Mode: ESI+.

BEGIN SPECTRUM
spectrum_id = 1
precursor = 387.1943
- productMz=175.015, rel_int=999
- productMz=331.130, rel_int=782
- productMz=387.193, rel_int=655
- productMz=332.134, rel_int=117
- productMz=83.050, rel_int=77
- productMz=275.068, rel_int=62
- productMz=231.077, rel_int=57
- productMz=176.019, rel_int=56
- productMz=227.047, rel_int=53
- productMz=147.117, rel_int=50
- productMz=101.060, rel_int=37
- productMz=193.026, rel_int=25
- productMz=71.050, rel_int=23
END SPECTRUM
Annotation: Tentative composition C19H32O6P+. Estimated probability 0.66. It comes off at 507 s.
Fragment ions: 83.050 = C5H7O+; 147.117 = C11H15+; 175.015 = C6H8O4P+; 227.047 = C10H12O4P+; 231.077 = C10H16O4P+; 275.068 = C11H16O6P+; 331.130 = C15H24O6P+; 387.193 = C19H32O6P+ precursor
Structure candidates for C19H31O6P [M+H]+, most likely first: CC(C)(C)c1ccc(OP2(=O)OCC(CO)(CO)CO2)c(C(C)(C)C)c1 (in silico), p=18%; not listed, p=82%

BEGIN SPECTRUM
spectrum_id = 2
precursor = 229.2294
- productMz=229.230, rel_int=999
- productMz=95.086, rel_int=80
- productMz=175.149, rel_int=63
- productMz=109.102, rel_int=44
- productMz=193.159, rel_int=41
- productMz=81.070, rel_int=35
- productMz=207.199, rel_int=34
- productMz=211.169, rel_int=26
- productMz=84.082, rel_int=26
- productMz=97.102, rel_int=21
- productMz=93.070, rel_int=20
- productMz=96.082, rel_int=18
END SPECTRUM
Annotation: Fragments with one fitting formula: 97.102 C7H13+, 84.082 C5H10N+. No confident formula. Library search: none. It comes off at 445 s.

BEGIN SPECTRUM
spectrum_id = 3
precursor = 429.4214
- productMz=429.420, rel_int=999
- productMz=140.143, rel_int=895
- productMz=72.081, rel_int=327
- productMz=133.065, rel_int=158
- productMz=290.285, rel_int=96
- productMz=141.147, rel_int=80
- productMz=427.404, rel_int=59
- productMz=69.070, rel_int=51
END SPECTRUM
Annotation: Likely CC(C)=CCNCCCCN(CC=C(C)C)CC1C(C)=CCC2C(C)(C)CCCC12C (C29H52N2, [M+H]+). Estimated probability 0.72. It comes off at 481 s.
Fragment ions: 69.070 = C5H9+ from *CC=C(C)C; 72.081 = C4H10N+; 140.143 = C9H18N+ from *CCCCNCC=C(C)C; 290.285 = C20H36N+ from *N(CC=C(C)C)CC1C(C)=CCC2C(C)(C)CCCC12C; 429.420 = C29H53N2+ precursor
Structure candidates for C29H52N2 [M+H]+, most likely first: CC(C)=CCNCCCCN(CC=C(C)C)CC1C(C)=CCC2C(C)(C)CCCC12C, p=72%; not listed, p=28%

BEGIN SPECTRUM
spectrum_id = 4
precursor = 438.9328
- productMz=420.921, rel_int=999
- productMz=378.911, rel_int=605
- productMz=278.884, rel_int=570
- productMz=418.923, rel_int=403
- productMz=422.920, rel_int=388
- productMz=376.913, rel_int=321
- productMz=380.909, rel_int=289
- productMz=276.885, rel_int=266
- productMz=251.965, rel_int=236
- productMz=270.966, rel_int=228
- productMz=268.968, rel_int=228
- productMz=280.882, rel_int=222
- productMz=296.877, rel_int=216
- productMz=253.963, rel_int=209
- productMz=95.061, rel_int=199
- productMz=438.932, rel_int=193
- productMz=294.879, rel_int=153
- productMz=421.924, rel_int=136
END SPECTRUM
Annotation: Reads as inorganic or metal-containing ion. Estimated probability 0.80. It comes off at 448 s.

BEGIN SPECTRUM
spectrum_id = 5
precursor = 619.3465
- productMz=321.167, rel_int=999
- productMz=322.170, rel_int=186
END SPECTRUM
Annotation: Tentative composition C32H52NaO10+. Estimated probability 0.75. It comes off at 483 s.

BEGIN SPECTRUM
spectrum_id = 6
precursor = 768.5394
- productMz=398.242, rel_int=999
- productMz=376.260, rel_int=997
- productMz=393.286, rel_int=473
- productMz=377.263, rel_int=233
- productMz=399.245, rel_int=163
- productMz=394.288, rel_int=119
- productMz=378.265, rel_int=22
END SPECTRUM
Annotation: Tentatively CC(C)(C)C(=O)Nc1cc(NC(=O)C(C)(C)C)cc(NC(=O)C(C)(C)C)c1 (C21H33N3O3, [2M+NH4]+). Likely class: Benzene and substituted derivatives. This ion alone may not settle the call. Estimated probability 0.64. It comes off at 497 s.
Fragment ions: 376.260 = C21H34N3O3+; 393.286 = C21H37N4O3+

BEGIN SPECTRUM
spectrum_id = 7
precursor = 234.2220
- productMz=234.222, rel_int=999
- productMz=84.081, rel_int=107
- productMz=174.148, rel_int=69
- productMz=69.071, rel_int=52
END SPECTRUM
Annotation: Ion C16H28N+, likely [M+H]+ of C16H27N; structure open. Estimated probability 0.79. It comes off at 443 s.
Fragment ions: 69.071 = C5H9+; 84.081 = C5H10N+; 234.222 = C16H28N+ precursor
Structure candidates for C16H27N [M+H]+, most likely first: CC=CC=CC(C)=C(CC)N=C(C)C(C)(C)C, p=5%; 2-(6-tert-butyl-1-methylcyclohexa-2,4-dien-1-yl)piperidine, CC(C)(C)C1C=CC=CC1(C)C1CCCCN1, p=4%; 1-(4-tert-butyl-5-methylcyclohexa-1,3-dien-1-yl)piperidine, CC1CC(N2CCCCC2)=CC=C1C(C)(C)C, p=4%; not listed, p=87%

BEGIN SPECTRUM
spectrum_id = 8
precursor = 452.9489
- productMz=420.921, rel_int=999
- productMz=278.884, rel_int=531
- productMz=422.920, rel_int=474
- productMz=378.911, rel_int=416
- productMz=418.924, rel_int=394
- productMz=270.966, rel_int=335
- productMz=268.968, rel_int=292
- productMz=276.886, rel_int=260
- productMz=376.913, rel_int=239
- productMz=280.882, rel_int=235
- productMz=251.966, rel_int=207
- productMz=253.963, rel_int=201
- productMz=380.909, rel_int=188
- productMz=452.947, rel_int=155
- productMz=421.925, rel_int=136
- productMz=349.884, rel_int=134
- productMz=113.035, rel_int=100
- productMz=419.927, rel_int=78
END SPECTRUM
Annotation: Reads as inorganic or metal-containing ion. Estimated probability 0.80. It comes off at 489 s.

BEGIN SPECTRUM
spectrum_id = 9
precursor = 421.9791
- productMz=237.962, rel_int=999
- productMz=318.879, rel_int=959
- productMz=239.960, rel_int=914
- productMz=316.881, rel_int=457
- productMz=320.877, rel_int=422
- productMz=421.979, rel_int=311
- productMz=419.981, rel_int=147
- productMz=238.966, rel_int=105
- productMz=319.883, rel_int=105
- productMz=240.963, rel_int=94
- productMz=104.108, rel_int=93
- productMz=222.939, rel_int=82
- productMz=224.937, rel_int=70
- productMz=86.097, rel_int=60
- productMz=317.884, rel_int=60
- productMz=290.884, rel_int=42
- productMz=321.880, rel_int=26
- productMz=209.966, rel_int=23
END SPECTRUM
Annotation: Reads as inorganic or metal-containing ion. Estimated probability 0.80. It comes off at 456 s.

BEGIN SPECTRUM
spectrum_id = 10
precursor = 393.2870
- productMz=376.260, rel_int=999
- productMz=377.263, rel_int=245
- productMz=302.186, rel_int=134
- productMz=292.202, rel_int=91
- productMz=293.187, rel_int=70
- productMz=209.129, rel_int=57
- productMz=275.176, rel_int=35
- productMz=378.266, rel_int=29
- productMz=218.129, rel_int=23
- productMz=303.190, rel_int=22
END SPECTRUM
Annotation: Tentatively CC(C)(C)C(=O)Nc1cc(NC(=O)C(C)(C)C)cc(NC(=O)C(C)(C)C)c1 (C21H33N3O3, [M+NH4]+). Likely class: Benzene and substituted derivatives. Estimated probability 0.67. It comes off at 496 s.
Fragment ions: 209.129 = C11H17N2O2+; 292.202 = C16H26N3O2+; 293.187 = C16H25N2O3+; 376.260 = C21H34N3O3+
Structure candidates for C21H33N3O3 [M+NH4]+, most likely first: CC(C)(C)C(=O)Nc1cc(NC(=O)C(C)(C)C)cc(NC(=O)C(C)(C)C)c1, p=67%; N-[3,5-bis(2-methylbutanoylamino)phenyl]-2-methylbutanamide, CCC(C)C(=O)Nc1cc(NC(=O)C(C)CC)cc(NC(=O)C(C)CC)c1, p=5%; not listed, p=28%

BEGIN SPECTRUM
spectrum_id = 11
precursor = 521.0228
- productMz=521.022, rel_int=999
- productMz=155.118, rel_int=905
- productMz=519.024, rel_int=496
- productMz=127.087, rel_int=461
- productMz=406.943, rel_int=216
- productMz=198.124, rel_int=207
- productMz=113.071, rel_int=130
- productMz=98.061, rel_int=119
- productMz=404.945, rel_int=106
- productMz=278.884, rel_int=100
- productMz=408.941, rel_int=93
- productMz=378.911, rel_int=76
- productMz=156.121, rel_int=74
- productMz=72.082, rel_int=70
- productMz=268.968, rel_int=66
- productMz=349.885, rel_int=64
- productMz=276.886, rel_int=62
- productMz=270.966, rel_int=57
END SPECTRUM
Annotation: Fragments with one fitting formula: 113.071 C5H9N2O+, 72.082 C4H10N+. No confident formula. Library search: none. It comes off at 477 s.

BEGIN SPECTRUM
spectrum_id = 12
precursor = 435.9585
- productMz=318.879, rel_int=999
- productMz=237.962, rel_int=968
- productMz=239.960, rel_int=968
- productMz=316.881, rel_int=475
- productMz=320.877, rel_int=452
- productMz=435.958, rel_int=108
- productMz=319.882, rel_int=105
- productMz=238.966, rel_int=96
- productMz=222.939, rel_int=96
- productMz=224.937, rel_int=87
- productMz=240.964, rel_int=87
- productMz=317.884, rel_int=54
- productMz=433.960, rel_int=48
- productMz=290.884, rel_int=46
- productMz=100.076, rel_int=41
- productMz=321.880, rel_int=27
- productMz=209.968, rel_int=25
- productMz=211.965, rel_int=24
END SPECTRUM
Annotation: Reads as inorganic or metal-containing ion. Estimated probability 0.80. It comes off at 460 s.

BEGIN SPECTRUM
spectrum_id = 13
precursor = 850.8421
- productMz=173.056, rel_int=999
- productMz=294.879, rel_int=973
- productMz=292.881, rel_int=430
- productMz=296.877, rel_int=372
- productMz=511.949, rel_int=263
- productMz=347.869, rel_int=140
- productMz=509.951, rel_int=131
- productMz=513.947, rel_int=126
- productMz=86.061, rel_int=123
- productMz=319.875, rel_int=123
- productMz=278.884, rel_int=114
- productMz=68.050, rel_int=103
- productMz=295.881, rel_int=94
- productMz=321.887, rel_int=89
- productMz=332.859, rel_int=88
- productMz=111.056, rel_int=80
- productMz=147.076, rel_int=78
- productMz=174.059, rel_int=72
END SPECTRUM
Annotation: Fragments with one fitting formula: 111.056 C5H7N2O+, 86.061 C4H8NO+, 68.050 C4H6N+. No confident formula. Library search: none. It comes off at 462 s.

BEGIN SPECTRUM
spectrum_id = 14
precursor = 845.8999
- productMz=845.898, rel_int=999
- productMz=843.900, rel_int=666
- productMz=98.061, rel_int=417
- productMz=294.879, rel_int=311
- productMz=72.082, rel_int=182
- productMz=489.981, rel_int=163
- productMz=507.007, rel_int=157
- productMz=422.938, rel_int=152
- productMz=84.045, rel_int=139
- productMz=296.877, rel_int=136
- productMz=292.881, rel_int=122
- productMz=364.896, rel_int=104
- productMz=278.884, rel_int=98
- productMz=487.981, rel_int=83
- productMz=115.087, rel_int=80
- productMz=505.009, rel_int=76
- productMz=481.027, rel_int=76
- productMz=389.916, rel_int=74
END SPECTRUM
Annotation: Fragments with one fitting formula: 115.087 C5H11N2O+, 84.045 C4H6NO+, 72.082 C4H10N+. No confident formula. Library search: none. It comes off at 443 s.

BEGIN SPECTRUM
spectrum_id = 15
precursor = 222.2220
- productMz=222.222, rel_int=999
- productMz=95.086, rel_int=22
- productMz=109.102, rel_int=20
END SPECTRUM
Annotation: Composition C15H28N+; not identified further. This scan alone may not settle the call. Estimated probability 0.98. It comes off at 458 s.
Fragment ions: 95.086 = C7H11+; 109.102 = C8H13+; 222.222 = C15H28N+ precursor

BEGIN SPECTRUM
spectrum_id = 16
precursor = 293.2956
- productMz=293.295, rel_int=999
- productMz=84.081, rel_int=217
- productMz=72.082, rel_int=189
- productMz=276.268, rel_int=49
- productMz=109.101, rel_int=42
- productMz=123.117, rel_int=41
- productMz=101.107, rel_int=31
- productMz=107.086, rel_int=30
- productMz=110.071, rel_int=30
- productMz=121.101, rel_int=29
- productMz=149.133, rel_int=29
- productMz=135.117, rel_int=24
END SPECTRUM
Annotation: Tentatively CC(C)=CCCC(C)=CCCC(C)=CCNCCCCN (C19H36N2, [M+H]+). Estimated probability 0.63. It comes off at 456 s.
Fragment ions: 72.082 = C4H10N+; 84.081 = C5H10N+; 101.107 = C5H13N2+; 107.086 = C8H11+; 109.101 = C8H13+; 121.101 = C9H13+; 123.117 = C9H15+; 135.117 = C10H15+; 149.133 = C11H17+; 276.268 = C19H34N+; 293.295 = C19H37N2+ precursor
Structure candidates for C19H36N2 [M+H]+, most likely first: CC(C)=CCCC(C)=CCCC(C)=CCNCCCCN, p=63%; not listed, p=37%

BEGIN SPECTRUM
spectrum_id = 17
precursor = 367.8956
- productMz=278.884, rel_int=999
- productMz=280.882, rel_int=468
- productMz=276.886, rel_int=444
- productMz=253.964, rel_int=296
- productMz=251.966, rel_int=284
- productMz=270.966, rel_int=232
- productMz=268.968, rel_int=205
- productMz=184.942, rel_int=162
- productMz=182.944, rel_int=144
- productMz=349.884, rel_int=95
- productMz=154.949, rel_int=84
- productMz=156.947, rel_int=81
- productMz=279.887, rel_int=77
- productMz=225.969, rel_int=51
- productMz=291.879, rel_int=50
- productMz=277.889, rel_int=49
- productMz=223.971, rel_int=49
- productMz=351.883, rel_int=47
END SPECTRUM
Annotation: Reads as inorganic or metal-containing ion. Estimated probability 0.80. It comes off at 449 s.

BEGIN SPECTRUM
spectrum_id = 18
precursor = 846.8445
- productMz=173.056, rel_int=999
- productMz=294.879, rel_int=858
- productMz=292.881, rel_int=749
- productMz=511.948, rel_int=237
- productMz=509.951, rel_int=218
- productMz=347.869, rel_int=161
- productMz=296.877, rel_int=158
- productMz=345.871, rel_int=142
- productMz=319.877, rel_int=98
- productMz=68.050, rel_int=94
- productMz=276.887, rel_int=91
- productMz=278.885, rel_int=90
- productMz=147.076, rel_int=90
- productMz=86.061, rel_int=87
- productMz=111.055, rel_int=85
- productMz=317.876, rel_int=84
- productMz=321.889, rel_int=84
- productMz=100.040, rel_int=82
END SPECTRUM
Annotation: Fragments with one fitting formula: 100.040 C4H6NO2+, 86.061 C4H8NO+, 68.050 C4H6N+. No confident formula. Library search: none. It comes off at 464 s.

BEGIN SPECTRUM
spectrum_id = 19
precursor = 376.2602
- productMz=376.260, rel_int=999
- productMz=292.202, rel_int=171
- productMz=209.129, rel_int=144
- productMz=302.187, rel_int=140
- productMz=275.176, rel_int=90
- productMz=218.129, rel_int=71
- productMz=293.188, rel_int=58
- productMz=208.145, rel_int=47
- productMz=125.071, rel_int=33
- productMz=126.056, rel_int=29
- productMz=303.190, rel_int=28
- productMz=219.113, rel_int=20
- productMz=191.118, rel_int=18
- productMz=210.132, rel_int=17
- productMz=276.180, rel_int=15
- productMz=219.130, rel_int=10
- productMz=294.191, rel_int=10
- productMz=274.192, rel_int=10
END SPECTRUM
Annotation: Likely CC(C)(C)C(=O)Nc1cc(NC(=O)C(C)(C)C)cc(NC(=O)C(C)(C)C)c1 (C21H33N3O3, [M+H]+). Likely class: Benzene and substituted derivatives. Estimated probability 0.71. It comes off at 495 s.
Fragment ions: 125.071 = C6H9N2O+; 126.056 = C6H8NO2+; 191.118 = C11H15N2O+; 208.145 = C11H18N3O+; 209.129 = C11H17N2O2+; 218.129 = C12H16N3O+; 219.113 = C12H15N2O2+; 274.192 = C16H24N3O+; 275.176 = C16H23N2O2+ from *c1cc(NC(=O)C(C)(C)C)cc(NC(=O)C(C)(C)C)c1; 292.202 = C16H26N3O2+ from *Nc1cc(NC(=O)C(C)(C)C)cc(NC(=O)C(C)(C)C)c1; 302.187 = C17H24N3O2+; 376.260 = C21H34N3O3+ precursor
Structure candidates for C21H33N3O3 [M+H]+, most likely first: CC(C)(C)C(=O)Nc1cc(NC(=O)C(C)(C)C)cc(NC(=O)C(C)(C)C)c1, p=71%; not listed, p=29%

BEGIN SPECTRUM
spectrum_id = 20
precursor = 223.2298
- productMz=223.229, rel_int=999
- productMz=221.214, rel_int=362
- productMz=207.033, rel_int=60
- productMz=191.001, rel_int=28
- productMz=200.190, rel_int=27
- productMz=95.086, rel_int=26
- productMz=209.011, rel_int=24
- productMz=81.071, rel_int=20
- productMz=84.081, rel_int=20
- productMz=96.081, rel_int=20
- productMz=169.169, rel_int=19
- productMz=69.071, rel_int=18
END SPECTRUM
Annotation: No confident formula. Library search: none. It comes off at 443 s.

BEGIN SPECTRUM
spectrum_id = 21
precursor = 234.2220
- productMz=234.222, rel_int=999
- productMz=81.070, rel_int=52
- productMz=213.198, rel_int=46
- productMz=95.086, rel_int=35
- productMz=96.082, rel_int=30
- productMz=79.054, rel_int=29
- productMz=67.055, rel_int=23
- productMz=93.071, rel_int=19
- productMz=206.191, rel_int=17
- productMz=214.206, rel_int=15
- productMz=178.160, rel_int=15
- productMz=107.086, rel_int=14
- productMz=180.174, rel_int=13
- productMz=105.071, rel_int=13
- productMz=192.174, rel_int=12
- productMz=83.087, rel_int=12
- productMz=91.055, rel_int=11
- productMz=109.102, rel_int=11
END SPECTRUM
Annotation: Ion C16H28N+, likely [M+H]+ of C16H27N; structure open. Estimated probability 0.76. It comes off at 480 s.
Fragment ions: 67.055 = C5H7+; 79.054 = C6H7+; 81.070 = C6H9+; 83.087 = C6H11+; 91.055 = C7H7+; 93.071 = C7H9+; 95.086 = C7H11+; 96.082 = C6H10N+; 105.071 = C8H9+; 107.086 = C8H11+; 109.102 = C8H13+; 178.160 = C12H20N+; 180.174 = C12H22N+; 192.174 = C13H22N+; 206.191 = C14H24N+; 234.222 = C16H28N+ precursor

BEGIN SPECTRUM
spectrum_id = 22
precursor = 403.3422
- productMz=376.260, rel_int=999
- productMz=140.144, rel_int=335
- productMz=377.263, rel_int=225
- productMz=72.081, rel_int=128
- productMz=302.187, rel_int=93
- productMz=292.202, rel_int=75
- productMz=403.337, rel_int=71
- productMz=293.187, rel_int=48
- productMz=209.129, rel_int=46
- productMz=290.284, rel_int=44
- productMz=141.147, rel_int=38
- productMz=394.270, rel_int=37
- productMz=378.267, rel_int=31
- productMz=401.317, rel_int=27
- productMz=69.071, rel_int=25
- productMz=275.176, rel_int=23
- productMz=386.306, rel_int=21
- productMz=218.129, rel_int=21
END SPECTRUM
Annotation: Fragments with one fitting formula: 140.144 C9H18N+, 72.081 C4H10N+. No confident formula. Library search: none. It comes off at 496 s.

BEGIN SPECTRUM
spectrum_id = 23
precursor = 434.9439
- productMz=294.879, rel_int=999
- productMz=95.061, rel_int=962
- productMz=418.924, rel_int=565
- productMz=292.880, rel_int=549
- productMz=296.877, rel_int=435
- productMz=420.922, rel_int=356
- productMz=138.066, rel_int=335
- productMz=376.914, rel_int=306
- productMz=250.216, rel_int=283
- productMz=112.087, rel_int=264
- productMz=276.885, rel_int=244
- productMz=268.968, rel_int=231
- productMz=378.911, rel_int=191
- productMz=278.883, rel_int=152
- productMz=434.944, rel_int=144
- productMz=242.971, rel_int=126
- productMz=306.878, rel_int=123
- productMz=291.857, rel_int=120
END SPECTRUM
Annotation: Reads as inorganic or metal-containing ion. Estimated probability 0.80. It comes off at 448 s.

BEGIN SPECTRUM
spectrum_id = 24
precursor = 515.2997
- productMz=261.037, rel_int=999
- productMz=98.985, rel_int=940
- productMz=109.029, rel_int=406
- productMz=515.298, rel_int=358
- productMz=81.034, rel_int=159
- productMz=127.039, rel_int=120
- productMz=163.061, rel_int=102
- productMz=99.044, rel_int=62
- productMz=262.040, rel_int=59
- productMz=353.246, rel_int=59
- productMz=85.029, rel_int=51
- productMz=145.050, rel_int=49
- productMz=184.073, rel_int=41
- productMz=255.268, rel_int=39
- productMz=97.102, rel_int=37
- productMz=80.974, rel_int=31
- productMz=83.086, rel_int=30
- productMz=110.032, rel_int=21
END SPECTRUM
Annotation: Tentative composition C23H48O10P+. Estimated probability 0.69. It comes off at 519 s.
Fragment ions: 81.034 = C5H5O+; 85.029 = C4H5O2+; 98.985 = H4O4P+; 99.044 = C5H7O2+; 109.029 = C6H5O2+; 127.039 = C6H7O3+; 145.050 = C6H9O4+; 163.061 = C6H11O5+; 353.246 = C17H38O5P+; 515.298 = C23H48O10P+ precursor

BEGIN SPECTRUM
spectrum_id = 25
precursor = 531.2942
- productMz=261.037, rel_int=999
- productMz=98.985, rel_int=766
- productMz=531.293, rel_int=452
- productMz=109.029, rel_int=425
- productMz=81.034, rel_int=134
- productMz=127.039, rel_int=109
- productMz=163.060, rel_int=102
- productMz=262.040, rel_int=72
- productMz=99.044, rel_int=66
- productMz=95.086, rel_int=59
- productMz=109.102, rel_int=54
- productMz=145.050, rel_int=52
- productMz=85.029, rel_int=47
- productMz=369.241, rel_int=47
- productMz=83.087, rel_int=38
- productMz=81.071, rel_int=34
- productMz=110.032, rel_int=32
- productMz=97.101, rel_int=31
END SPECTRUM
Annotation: Fragments with one fitting formula: 109.102 C8H13+, 95.086 C7H11+. Ranked ion formulas (unconfirmed): C28H44NaO8+ 0.30. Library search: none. It comes off at 492 s.

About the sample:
Organism: Pseudoceratina (sponge)
Sample: material: frozen sponge tissue; method: C18 reversed phase, positive ESI, Bruker ImpactII Qq-TOF; extract: dichloromethane-methanol (1:1)
Dataset: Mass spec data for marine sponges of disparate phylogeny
Tags: Marine sponge, Natural products
Accession: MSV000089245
